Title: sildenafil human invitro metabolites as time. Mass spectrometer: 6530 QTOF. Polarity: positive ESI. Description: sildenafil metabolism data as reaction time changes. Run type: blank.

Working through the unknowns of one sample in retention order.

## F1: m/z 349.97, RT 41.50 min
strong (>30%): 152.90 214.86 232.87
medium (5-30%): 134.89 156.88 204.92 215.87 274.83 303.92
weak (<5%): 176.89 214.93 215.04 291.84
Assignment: Likely inorganic or metal-containing ion.

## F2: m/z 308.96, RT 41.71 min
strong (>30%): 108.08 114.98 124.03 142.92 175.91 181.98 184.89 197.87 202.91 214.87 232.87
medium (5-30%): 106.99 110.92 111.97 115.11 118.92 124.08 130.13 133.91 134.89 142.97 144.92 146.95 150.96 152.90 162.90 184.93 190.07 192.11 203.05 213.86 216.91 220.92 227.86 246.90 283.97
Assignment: Likely inorganic or metal-containing ion.

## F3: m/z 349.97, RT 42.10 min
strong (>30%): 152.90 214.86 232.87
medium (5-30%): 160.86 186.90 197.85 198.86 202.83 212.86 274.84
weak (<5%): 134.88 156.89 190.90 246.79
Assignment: Likely inorganic or metal-containing ion.
